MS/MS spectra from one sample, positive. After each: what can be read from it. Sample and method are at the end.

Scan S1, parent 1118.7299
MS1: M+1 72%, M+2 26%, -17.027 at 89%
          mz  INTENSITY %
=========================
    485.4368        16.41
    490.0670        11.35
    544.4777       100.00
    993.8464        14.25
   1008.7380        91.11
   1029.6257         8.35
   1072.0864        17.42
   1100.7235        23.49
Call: Tentative composition C60H96N9O11+. This ion alone may not settle the call. Elutes at 2538 s. Collision energy 35.

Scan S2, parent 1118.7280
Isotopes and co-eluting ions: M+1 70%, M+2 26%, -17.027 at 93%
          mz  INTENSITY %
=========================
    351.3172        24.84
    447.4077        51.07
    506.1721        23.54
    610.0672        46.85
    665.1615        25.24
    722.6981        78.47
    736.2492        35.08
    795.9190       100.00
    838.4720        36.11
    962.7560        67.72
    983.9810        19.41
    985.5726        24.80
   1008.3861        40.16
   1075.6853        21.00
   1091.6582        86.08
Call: Tentative composition C60H96N9O11+. This ion alone may not settle the call. Much of the strong signal is not assigned to this ion. Elutes at 2544 s. Collision energy 35.

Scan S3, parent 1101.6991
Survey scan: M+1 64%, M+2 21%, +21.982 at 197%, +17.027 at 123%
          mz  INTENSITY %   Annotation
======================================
    339.1947         6.46
    357.1910         2.97
    372.2050         2.24
    391.2468         3.70
    485.2525        17.70
    486.2834         6.16
    504.3069         5.01
    514.2480         3.49
    536.2964         2.62
    598.3336         2.76
    607.2697        10.36
    632.4286         2.69
    637.3350         2.50
    647.2775        30.54
    665.2773       100.00 C34H41N4O10+
    745.4697         3.87
    891.3293         6.93
    892.3342         6.27
    970.4840         5.90
    988.5690         3.40
   1043.4086        15.93
   1073.4263         2.80
   1083.5139        29.59
Call: Tentatively Aureobasidin A, CCC(C)C1NC(=O)C2CCCN2C(=O)C(Cc2ccccc2)N(C)C(=O)C(Cc2ccccc2)NC(=O)C(C(C)C)N(C)C(=O)C(C(C)CC)OC(=O)C(C(C)(C)O)N(C)C(=O)C(CC(C)C)NC(=O)C(C(C)C)N(C)C1=O or a related isomer (C60H92N8O11, [M+H]+). A better scan would help confirm this. Elutes at 2540 s. Collision energy 35.
Chance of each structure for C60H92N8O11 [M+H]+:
- Aureobasidin A, CCC(C)C1NC(=O)C2CCCN2C(=O)C(Cc2ccccc2)N(C)C(=O)C(Cc2ccccc2)NC(=O)C(C(C)C)N(C)C(=O)C(C(C)CC)OC(=O)C(C(C)(C)O)N(C)C(=O)C(CC(C)C)NC(=O)C(C(C)C)N(C)C1=O, p=0.52
- CCC(C)C1OC(=O)C(C(C)(C)O)N(C)C(=O)C(CC(C)C)NC(=O)C(C(C)C)N(C)C(=O)C(CC(C)C)NC(=O)C2CCCN2C(=O)C(Cc2ccccc2)N(C)C(=O)C(Cc2ccccc2)NC(=O)C(C(C)C)N(C)C1=O, p=0.04
- not listed, p=0.44

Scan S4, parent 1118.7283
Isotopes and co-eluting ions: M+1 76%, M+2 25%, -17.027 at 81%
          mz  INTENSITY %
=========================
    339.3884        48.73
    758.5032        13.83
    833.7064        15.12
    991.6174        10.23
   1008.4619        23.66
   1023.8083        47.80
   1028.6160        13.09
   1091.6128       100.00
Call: Tentative composition C60H96N9O11+. This ion alone may not settle the call. Much of the strong signal is not assigned to this ion. Elutes at 2540 s. Collision energy 35.

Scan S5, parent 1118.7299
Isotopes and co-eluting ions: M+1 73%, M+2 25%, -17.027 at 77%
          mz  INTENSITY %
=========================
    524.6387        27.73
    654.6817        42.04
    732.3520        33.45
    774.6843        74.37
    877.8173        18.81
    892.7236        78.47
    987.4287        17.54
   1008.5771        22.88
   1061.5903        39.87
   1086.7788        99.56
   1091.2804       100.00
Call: Tentative composition C60H96N9O11+. This ion alone may not settle the call. Much of the strong signal is not assigned to this ion. Elutes at 2536 s. Collision energy 35.

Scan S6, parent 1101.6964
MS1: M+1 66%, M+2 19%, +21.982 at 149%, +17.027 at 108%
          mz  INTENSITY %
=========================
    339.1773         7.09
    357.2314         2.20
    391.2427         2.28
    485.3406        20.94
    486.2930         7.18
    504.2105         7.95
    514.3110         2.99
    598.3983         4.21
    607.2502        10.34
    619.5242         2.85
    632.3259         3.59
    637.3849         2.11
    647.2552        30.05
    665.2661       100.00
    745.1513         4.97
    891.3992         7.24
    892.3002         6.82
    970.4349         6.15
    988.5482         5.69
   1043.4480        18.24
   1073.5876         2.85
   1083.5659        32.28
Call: Tentatively Aureobasidin A, CCC(C)C1NC(=O)C2CCCN2C(=O)C(Cc2ccccc2)N(C)C(=O)C(Cc2ccccc2)NC(=O)C(C(C)C)N(C)C(=O)C(C(C)CC)OC(=O)C(C(C)(C)O)N(C)C(=O)C(CC(C)C)NC(=O)C(C(C)C)N(C)C1=O or a related isomer (C60H92N8O11, [M+H]+). Elutes at 2534 s. Collision energy 35.
Chance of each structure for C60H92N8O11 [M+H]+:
- Aureobasidin A, CCC(C)C1NC(=O)C2CCCN2C(=O)C(Cc2ccccc2)N(C)C(=O)C(Cc2ccccc2)NC(=O)C(C(C)C)N(C)C(=O)C(C(C)CC)OC(=O)C(C(C)(C)O)N(C)C(=O)C(CC(C)C)NC(=O)C(C(C)C)N(C)C1=O, p=0.56
- not listed, p=0.44

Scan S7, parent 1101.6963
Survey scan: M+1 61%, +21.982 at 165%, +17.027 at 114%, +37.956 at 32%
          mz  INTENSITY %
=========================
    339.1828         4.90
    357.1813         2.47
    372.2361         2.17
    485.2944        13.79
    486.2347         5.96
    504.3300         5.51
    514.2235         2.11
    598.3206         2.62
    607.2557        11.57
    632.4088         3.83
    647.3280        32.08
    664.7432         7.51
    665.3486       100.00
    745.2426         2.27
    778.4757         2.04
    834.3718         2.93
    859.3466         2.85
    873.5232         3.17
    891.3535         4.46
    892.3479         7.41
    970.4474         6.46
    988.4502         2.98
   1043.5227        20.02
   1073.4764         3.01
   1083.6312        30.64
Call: Tentatively Aureobasidin A, CCC(C)C1NC(=O)C2CCCN2C(=O)C(Cc2ccccc2)N(C)C(=O)C(Cc2ccccc2)NC(=O)C(C(C)C)N(C)C(=O)C(C(C)CC)OC(=O)C(C(C)(C)O)N(C)C(=O)C(CC(C)C)NC(=O)C(C(C)C)N(C)C1=O or a related isomer (C60H92N8O11, [M+H]+). Elutes at 2533 s. Collision energy 35.
Chance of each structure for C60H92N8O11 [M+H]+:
- Aureobasidin A, CCC(C)C1NC(=O)C2CCCN2C(=O)C(Cc2ccccc2)N(C)C(=O)C(Cc2ccccc2)NC(=O)C(C(C)C)N(C)C(=O)C(C(C)CC)OC(=O)C(C(C)(C)O)N(C)C(=O)C(CC(C)C)NC(=O)C(C(C)C)N(C)C1=O, p=0.56
- not listed, p=0.44

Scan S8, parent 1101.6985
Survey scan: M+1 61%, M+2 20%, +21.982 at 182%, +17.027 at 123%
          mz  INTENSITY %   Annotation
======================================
    339.3430         3.73
    372.2218         2.29
    391.2356         2.95
    485.2561        18.27
    486.2402         8.76
    504.3395         4.66
    514.2928         2.71
    536.2271         2.02
    598.2949         2.52
    607.3102         9.23
    632.3597         3.47
    647.2614        34.74
    665.3348       100.00
    745.5121         2.73
    834.4150         2.46
    859.3860         2.25
    891.6008         8.94
    892.5172         5.82 C47H70N7O10+
    970.4418         7.18
    988.4021         2.56
   1043.4869        18.79
   1073.5510         4.09
   1083.5972        33.54
Call: Tentatively Aureobasidin A, CCC(C)C1NC(=O)C2CCCN2C(=O)C(Cc2ccccc2)N(C)C(=O)C(Cc2ccccc2)NC(=O)C(C(C)C)N(C)C(=O)C(C(C)CC)OC(=O)C(C(C)(C)O)N(C)C(=O)C(CC(C)C)NC(=O)C(C(C)C)N(C)C1=O or a related isomer (C60H92N8O11, [M+H]+). A better scan would help confirm this. Elutes at 2542 s. Collision energy 35.
Chance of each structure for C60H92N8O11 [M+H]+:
- Aureobasidin A, CCC(C)C1NC(=O)C2CCCN2C(=O)C(Cc2ccccc2)N(C)C(=O)C(Cc2ccccc2)NC(=O)C(C(C)C)N(C)C(=O)C(C(C)CC)OC(=O)C(C(C)(C)O)N(C)C(=O)C(CC(C)C)NC(=O)C(C(C)C)N(C)C1=O, p=0.52
- CCC(C)C1OC(=O)C(C(C)(C)O)N(C)C(=O)C(CC(C)C)NC(=O)C(C(C)C)N(C)C(=O)C(CC(C)C)NC(=O)C2CCCN2C(=O)C(Cc2ccccc2)N(C)C(=O)C(Cc2ccccc2)NC(=O)C(C(C)C)N(C)C1=O, p=0.05
- not listed, p=0.43

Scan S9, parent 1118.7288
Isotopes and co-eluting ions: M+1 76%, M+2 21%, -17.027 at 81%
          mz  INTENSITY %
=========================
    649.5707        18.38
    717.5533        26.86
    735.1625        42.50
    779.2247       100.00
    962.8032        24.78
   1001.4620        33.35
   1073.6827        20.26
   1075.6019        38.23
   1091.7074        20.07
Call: Tentative composition C60H96N9O11+. This ion alone may not settle the call. Much of the strong signal is not assigned to this ion. Elutes at 2542 s. Collision energy 35.

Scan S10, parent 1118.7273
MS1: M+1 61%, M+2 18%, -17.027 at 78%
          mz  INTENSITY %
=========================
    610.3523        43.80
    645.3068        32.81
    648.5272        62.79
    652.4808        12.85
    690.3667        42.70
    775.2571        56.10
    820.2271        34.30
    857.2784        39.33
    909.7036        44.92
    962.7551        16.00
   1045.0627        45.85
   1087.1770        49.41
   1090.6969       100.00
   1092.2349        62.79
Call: Tentative composition C60H96N9O11+. This ion alone may not settle the call. Much of the strong signal is not assigned to this ion. Elutes at 2545 s. Collision energy 35.

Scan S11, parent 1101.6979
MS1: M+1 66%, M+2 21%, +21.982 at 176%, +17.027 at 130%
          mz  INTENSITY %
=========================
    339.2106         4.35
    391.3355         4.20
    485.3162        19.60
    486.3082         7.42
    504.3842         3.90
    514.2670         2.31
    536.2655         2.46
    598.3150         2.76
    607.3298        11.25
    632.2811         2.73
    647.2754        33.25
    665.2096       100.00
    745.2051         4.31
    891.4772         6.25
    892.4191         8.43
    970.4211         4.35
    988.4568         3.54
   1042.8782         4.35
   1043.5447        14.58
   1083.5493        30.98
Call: Tentatively Aureobasidin A, CCC(C)C1NC(=O)C2CCCN2C(=O)C(Cc2ccccc2)N(C)C(=O)C(Cc2ccccc2)NC(=O)C(C(C)C)N(C)C(=O)C(C(C)CC)OC(=O)C(C(C)(C)O)N(C)C(=O)C(CC(C)C)NC(=O)C(C(C)C)N(C)C1=O or a related isomer (C60H92N8O11, [M+H]+). Elutes at 2536 s. Collision energy 35.
Chance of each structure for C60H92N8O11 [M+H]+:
- Aureobasidin A, CCC(C)C1NC(=O)C2CCCN2C(=O)C(Cc2ccccc2)N(C)C(=O)C(Cc2ccccc2)NC(=O)C(C(C)C)N(C)C(=O)C(C(C)CC)OC(=O)C(C(C)(C)O)N(C)C(=O)C(CC(C)C)NC(=O)C(C(C)C)N(C)C1=O, p=0.56
- not listed, p=0.44

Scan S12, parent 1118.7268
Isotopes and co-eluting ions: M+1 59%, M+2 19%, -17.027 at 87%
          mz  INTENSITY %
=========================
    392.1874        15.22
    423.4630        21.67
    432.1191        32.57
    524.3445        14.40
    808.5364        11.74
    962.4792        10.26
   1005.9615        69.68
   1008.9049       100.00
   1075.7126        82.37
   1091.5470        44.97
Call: Tentative composition C60H96N9O11+. This ion alone may not settle the call. Much of the strong signal is not assigned to this ion. Elutes at 2532 s. Collision energy 35.

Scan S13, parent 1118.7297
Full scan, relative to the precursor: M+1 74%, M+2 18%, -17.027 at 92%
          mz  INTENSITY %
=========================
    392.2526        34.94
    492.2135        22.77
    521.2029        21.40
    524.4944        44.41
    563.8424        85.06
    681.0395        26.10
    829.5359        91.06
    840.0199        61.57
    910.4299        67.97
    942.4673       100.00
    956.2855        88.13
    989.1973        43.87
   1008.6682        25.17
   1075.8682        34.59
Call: Tentative composition C60H96N9O11+. This ion alone may not settle the call. Much of the strong signal is not assigned to this ion. Elutes at 2535 s. Collision energy 35.

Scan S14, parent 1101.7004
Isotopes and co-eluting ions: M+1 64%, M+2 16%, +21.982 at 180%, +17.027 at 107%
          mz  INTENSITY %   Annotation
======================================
    339.0569         5.14
    391.1223         3.57
    485.2377        18.10
    486.1839         8.37
    504.1544         5.81
    514.2596         2.05
    598.3516         3.31
    607.3588         9.15
    619.1624         2.92
    632.4364         4.75
    647.3602        31.71
    665.2345       100.00 C30H33N8O10+
    712.4995         2.14
    745.1461         3.46
    834.4515         3.26
    891.3915         7.35
    892.4578         6.95
    970.4695         4.36
    988.5378         5.82
   1043.4261        18.62
   1073.5034         4.36
   1083.5505        33.96
Call: Tentatively Aureobasidin A, CCC(C)C1NC(=O)C2CCCN2C(=O)C(Cc2ccccc2)N(C)C(=O)C(Cc2ccccc2)NC(=O)C(C(C)C)N(C)C(=O)C(C(C)CC)OC(=O)C(C(C)(C)O)N(C)C(=O)C(CC(C)C)NC(=O)C(C(C)C)N(C)C1=O or a related isomer (C60H92N8O11, [M+H]+). A better scan would help confirm this. Elutes at 2544 s. Collision energy 35.
Chance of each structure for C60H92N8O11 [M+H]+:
- Aureobasidin A, CCC(C)C1NC(=O)C2CCCN2C(=O)C(Cc2ccccc2)N(C)C(=O)C(Cc2ccccc2)NC(=O)C(C(C)C)N(C)C(=O)C(C(C)CC)OC(=O)C(C(C)(C)O)N(C)C(=O)C(CC(C)C)NC(=O)C(C(C)C)N(C)C1=O, p=0.52
- CCC(C)C1OC(=O)C(C(C)(C)O)N(C)C(=O)C(CC(C)C)NC(=O)C(C(C)C)N(C)C(=O)C(CC(C)C)NC(=O)C2CCCN2C(=O)C(Cc2ccccc2)N(C)C(=O)C(Cc2ccccc2)NC(=O)C(C(C)C)N(C)C1=O, p=0.05
- not listed, p=0.43

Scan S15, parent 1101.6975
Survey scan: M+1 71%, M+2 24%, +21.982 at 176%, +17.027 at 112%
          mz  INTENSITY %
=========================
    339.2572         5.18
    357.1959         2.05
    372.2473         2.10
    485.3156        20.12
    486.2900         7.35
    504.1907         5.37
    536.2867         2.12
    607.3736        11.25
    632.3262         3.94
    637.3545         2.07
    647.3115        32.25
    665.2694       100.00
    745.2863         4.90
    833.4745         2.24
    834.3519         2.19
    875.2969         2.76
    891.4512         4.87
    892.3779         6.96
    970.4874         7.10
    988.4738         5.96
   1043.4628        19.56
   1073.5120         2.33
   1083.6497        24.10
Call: Tentatively Aureobasidin A, CCC(C)C1NC(=O)C2CCCN2C(=O)C(Cc2ccccc2)N(C)C(=O)C(Cc2ccccc2)NC(=O)C(C(C)C)N(C)C(=O)C(C(C)CC)OC(=O)C(C(C)(C)O)N(C)C(=O)C(CC(C)C)NC(=O)C(C(C)C)N(C)C1=O or a related isomer (C60H92N8O11, [M+H]+). Elutes at 2538 s. Collision energy 35.
Chance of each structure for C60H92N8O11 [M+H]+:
- Aureobasidin A, CCC(C)C1NC(=O)C2CCCN2C(=O)C(Cc2ccccc2)N(C)C(=O)C(Cc2ccccc2)NC(=O)C(C(C)C)N(C)C(=O)C(C(C)CC)OC(=O)C(C(C)(C)O)N(C)C(=O)C(CC(C)C)NC(=O)C(C(C)C)N(C)C1=O, p=0.56
- CCC(C)C1OC(=O)C(C(C)(C)O)N(C)C(=O)C(CC(C)C)NC(=O)C(C(C)C)N(C)C(=O)C(CC(C)C)NC(=O)C2CCCN2C(=O)C(Cc2ccccc2)N(C)C(=O)C(Cc2ccccc2)NC(=O)C(C(C)C)N(C)C1=O, p=0.06
- not listed, p=0.38

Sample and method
Organism listed for the study: Brassica oleracea var. capitata
Mass spectrometer: LTQ-FT (Thermo Fisher Scientific)
This injection: organism: Brassica oleracea var. capitata; tissue: leaf; cultivar: Kanroku
Study: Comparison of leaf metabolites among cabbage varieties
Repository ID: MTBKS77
